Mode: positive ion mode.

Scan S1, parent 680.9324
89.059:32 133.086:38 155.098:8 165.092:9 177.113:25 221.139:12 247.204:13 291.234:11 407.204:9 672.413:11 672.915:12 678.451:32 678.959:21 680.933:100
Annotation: Small ions: 133.086 C6H13O3+, 89.059 C4H9O2+. Formula: undetermined. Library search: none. RT 6.3 min.

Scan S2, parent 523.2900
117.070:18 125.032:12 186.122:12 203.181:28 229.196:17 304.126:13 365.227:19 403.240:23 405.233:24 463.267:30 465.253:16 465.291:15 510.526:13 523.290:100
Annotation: Ion formula probably C26H44NaO9+. A better scan would help confirm this. RT 6.1 min.

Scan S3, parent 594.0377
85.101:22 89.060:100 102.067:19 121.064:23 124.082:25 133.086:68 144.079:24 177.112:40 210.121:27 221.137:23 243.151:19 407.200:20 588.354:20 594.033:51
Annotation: Small ions: 89.060 C4H9O2+, 85.101 C6H13+. Formula: undetermined. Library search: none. RT 6.2 min.

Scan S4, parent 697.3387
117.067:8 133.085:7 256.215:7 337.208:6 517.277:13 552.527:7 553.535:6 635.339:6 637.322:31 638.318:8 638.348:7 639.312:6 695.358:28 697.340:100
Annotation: Precursor loses C6H12O6 to 517.277. Formula: undetermined. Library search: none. RT 6.1 min.

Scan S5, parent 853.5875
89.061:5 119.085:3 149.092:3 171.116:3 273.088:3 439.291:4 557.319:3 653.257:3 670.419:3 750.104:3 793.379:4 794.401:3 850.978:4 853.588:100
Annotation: Ion formula probably C42H86NaO15+. Another ion of the same compound would help confirm this. RT 6.1 min.

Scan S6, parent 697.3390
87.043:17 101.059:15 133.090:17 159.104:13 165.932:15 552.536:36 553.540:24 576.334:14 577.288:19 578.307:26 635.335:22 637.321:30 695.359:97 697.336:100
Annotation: Ion formula probably C33H54NaO14+. A better scan would help confirm this. RT 6.1 min.

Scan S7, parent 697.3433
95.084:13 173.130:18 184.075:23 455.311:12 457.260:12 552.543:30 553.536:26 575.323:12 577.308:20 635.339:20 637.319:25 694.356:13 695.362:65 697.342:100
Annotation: Precursor loses C2H4O2 to 637.319. Formula: undetermined. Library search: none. RT 6.1 min.

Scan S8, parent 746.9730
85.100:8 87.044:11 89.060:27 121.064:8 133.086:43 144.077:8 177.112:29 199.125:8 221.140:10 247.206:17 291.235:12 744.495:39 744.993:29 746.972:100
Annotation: Small ions: 89.060 C4H9O2+, 87.044 C4H7O2+. Formula: undetermined. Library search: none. RT 6.3 min.

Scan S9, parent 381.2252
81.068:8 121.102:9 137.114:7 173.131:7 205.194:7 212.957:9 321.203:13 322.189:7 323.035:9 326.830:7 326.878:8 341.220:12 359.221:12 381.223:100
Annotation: Ion formula probably C19H34NaO6+. A better scan would help confirm this. RT 6.2 min.

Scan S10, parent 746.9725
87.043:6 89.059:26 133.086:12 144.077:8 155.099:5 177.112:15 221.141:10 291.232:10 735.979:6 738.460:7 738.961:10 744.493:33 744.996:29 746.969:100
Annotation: Small ions: 89.059 C4H9O2+, 87.043 C4H7O2+. Formula: undetermined. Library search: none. RT 6.3 min.

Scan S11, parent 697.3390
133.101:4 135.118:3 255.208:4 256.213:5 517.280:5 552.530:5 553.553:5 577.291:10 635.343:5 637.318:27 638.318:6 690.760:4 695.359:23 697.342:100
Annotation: Ion formula probably C33H54NaO14+. A better scan would help confirm this. RT 6.2 min.

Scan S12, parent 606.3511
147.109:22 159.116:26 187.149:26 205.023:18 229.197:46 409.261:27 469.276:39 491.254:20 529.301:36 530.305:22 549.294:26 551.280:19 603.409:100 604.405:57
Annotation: Ion formula probably C29H52NO12+. A better scan would help confirm this. RT 6.0 min.

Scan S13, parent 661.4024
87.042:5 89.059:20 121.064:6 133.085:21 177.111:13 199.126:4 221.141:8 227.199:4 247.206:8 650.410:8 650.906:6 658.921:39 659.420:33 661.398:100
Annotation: Ion formula probably C30H61O15+. RT 6.3 min.

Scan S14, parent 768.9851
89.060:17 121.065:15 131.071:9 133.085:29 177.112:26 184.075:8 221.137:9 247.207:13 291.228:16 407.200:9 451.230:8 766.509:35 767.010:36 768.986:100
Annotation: Small ions: 131.071 C6H11O3+, 121.065 C8H9O+, 89.060 C4H9O2+. Formula: undetermined. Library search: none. RT 6.3 min.

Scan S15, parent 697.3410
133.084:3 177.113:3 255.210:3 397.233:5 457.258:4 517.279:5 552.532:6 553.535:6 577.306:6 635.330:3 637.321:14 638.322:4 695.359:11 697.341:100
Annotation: Ion formula probably C33H54NaO14+. A better scan would help confirm this. RT 6.2 min.

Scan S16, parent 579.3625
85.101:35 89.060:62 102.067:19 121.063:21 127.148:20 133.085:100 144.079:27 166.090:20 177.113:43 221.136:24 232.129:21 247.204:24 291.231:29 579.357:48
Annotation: Small ions: 127.148 C9H19+, 89.060 C4H9O2+, 85.101 C6H13+. Formula: undetermined. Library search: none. RT 6.2 min.

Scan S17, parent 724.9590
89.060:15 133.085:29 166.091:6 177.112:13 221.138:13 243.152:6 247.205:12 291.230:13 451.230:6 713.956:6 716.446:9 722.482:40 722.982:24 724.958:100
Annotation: Small ions: 89.060 C4H9O2+. Formula: undetermined. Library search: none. RT 6.3 min.

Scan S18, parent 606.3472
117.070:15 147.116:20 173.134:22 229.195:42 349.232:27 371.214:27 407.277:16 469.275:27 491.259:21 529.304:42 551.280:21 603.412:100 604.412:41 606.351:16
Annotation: Ion formula probably C29H52NO12+. A better scan would help confirm this. RT 6.1 min.

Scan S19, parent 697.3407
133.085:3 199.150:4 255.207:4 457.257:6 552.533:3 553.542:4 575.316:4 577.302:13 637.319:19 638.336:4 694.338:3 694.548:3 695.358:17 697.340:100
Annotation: Ion formula probably C33H54NaO14+. Estimated probability 0.56. RT 6.1 min.
Fragment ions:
697.340 C33H54NaO14+ precursor
637.319 C31H50NaO12+ (C2H4O2 lost)
577.302 C31H45O10+
575.316 C30H48NaO9+
457.257 C25H38NaO6+
133.085 C6H13O3+

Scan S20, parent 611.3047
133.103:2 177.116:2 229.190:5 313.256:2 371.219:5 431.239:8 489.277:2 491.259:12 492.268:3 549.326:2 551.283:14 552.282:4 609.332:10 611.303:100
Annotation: Ion formula probably C29H48NaO12+. A better scan would help confirm this. Estimated probability 0.79. RT 6.1 min.
Fragment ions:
611.303 C29H48NaO12+ precursor
491.259 C25H40NaO8+
431.239 C23H36NaO6+
371.219 C21H32NaO4+

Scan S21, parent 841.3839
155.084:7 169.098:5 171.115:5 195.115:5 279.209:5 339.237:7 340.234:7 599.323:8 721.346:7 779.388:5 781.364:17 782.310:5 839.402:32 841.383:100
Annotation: Ion formula probably C41H54N8NaO10+. A better scan would help confirm this. Estimated probability 0.70. RT 6.1 min.
Fragment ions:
841.383 C41H54N8NaO10+ precursor
782.310 C38H45N7NaO10+ (C3H9N lost)
781.364 C39H50N8NaO8+ (C2H4O2 lost)
779.388 C40H52N8NaO7+ (CH2O3 lost)
155.084 C12H11+

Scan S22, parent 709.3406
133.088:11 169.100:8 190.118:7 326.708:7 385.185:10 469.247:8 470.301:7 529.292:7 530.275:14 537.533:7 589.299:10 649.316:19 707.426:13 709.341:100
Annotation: Ion formula probably C34H54NaO14+. RT 6.1 min.

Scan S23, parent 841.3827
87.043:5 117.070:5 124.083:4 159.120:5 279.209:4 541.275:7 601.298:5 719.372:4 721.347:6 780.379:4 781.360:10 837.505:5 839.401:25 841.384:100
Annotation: Ion formula probably C41H54N8NaO10+. A better scan would help confirm this. Estimated probability 0.71. RT 6.1 min.
Fragment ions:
841.384 C41H54N8NaO10+ precursor
781.360 C39H50N8NaO8+ (C2H4O2 lost)
117.070 C9H9+

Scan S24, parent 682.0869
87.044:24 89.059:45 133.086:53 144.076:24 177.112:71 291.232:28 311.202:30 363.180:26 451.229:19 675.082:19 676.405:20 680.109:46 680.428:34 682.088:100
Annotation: Small ions: 133.086 C6H13O3+, 89.059 C4H9O2+, 87.044 C4H7O2+. Formula: undetermined. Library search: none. RT 6.2 min.

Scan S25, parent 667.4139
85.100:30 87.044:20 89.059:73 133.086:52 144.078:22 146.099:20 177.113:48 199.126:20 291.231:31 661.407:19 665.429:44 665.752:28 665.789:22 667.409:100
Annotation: Small ions: 133.086 C6H13O3+, 89.059 C4H9O2+, 87.044 C4H7O2+. Formula: undetermined. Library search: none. RT 6.2 min.

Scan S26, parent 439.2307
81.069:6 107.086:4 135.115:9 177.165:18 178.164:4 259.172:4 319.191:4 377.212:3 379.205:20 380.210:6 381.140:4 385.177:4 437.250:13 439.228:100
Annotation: Ion formula probably C21H36NaO8+. A better scan would help confirm this. RT 6.0 min.

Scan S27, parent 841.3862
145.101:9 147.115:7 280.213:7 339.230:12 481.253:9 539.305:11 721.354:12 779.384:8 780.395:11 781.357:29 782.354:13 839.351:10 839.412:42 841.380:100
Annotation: Ion formula probably C41H54N8NaO10+. A better scan would help confirm this. Estimated probability 0.72. RT 6.1 min.
Fragment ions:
841.380 C41H54N8NaO10+ precursor
782.354 C41H48N7O9+ (H6NNaO lost)
779.384 C40H52N8NaO7+ (CH2O3 lost)
280.213 C14H26N5O+
147.115 C11H15+
145.101 C11H13+

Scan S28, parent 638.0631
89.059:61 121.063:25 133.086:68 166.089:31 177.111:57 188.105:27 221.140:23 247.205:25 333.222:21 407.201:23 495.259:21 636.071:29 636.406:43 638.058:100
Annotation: Small ions: 89.059 C4H9O2+. Formula: undetermined. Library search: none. RT 6.2 min.

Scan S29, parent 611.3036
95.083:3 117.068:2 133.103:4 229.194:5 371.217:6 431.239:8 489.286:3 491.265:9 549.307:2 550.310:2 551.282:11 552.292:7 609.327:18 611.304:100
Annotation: Ion formula probably C29H48NaO12+. A better scan would help confirm this. Estimated probability 0.79. RT 6.0 min.
Fragment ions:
611.304 C29H48NaO12+ precursor
551.282 C27H44NaO10+ (C2H4O2 lost)
550.310 C28H47NaO9+•
491.265 C27H39O8+
489.286 C28H41O7+
431.239 C23H36NaO6+
371.217 C21H32NaO4+
229.194 C17H25+

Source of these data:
Organism or sample type: Homo sapiens
Acquired on: maXis
Study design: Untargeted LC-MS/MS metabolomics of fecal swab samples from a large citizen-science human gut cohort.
Material: feces
Extract: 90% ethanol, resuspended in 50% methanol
Clinical group: unhealthy (not otherwise specified)
Title: AmericanGut3K dataset
Accession: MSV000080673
